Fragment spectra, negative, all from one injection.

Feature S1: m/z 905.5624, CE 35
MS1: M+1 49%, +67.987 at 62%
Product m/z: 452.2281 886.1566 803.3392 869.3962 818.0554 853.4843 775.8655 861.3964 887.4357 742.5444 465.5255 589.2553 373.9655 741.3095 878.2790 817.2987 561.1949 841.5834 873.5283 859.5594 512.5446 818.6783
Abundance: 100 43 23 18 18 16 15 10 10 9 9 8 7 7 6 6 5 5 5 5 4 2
Best ion formula, uncertain: C42H87N2O14P2-. This ion alone may not settle the call. Some main peaks are unassigned, so the spectrum may be mixed. RT 5051 s.

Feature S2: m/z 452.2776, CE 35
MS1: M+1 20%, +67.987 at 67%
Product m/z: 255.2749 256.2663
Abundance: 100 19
Ion formula C21H43NO7P-; adduct and structure open. This scan alone may not settle the call. RT 5053 s.

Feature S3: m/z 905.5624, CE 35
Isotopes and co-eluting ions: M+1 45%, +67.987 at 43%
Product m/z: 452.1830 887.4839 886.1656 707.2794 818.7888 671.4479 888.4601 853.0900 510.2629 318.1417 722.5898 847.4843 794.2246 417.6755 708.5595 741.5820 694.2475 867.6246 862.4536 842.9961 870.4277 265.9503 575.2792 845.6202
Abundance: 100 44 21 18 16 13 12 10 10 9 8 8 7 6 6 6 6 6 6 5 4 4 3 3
Tentatively the lipid LPE 16:0 (C21H44NO7P, [2M-H]-). This ion alone may not settle the call. (p = 0.52). RT 5054 s.
Peak assignments: 671.4479 C33H68O11P-; 741.5820 C38H81N2O11- (loss of C4H6O3P2); 847.4843 C38H77N2O14P2- (loss of C4H10)

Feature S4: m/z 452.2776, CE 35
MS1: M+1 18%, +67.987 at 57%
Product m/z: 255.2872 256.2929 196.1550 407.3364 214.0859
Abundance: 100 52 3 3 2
Ion formula C21H43NO7P-; adduct and structure open. This scan alone may not settle the call. Some main peaks are unassigned, so the spectrum may be mixed. RT 5055 s.

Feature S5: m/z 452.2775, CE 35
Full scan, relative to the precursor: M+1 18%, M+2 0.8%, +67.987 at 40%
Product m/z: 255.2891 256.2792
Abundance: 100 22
Best ion formula, uncertain: C21H43NO7P-. RT 5057 s.

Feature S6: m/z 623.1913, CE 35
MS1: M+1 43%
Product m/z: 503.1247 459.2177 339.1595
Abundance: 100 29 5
Best ion formula, uncertain: C36H31O10-. This scan alone may not settle the call. RT 5058 s.

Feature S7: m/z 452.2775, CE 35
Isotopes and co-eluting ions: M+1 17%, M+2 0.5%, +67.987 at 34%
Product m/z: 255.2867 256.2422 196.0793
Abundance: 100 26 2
Ion formula C21H43NO7P-; adduct and structure open. This scan alone may not settle the call. Some main peaks are unassigned, so the spectrum may be mixed. RT 5059 s.

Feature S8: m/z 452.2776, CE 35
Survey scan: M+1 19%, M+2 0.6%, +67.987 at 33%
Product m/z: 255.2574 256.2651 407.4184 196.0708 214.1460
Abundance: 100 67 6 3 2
Tentatively the lipid LPE 16:0 (C21H44NO7P, [M-H]-). This scan alone may not settle the call. (p = 0.61). RT 5062 s.
Peak assignments: 256.2651 C16H34NO- (loss of C5H9O6P)

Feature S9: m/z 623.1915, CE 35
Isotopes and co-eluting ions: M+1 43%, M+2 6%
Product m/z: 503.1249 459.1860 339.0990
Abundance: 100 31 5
Best ion formula, uncertain: C36H31O10-. This scan alone may not settle the call. RT 5062 s.

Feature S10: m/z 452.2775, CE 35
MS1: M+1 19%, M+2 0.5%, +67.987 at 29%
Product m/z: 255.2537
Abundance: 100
Best ion formula, uncertain: C21H43NO7P-. This scan alone may not settle the call. RT 5063 s.

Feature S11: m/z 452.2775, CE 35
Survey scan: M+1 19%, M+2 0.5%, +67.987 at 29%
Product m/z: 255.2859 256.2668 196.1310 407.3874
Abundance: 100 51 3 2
Ion formula C21H43NO7P-; adduct and structure open. This scan alone may not settle the call. Some main peaks are unassigned, so the spectrum may be mixed. RT 5064 s.

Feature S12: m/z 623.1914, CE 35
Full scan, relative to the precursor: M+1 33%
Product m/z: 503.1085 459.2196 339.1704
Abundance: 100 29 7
Best ion formula, uncertain: C36H31O10-. This scan alone may not settle the call. Some main peaks are unassigned, so the spectrum may be mixed. RT 5064 s.

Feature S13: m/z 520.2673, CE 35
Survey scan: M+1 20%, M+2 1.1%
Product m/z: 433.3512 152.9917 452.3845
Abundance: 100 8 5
Best ion formula, uncertain: C24H43NO9P-. Some main peaks are unassigned, so the spectrum may be mixed. RT 5066 s.

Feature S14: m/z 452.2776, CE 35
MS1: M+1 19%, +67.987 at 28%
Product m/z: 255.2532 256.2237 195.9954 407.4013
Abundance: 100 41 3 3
Best ion formula, uncertain: C21H43NO7P-. RT 5066 s.

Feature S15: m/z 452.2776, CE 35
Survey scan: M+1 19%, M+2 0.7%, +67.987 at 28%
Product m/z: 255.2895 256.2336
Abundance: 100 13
Best ion formula, uncertain: C21H43NO7P-. RT 5068 s.

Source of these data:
Listed for the study as a whole: Petroselinum crispum, blank sample
Mass spectrometer: LTQ-FT (Thermo Fisher Scientific)
This injection: cultivar: Paramount; organism: Petroselinum crispum; treatment: cultivation shelf grown; tissue: root
Project: LC-MS analysis of parsley
Accession: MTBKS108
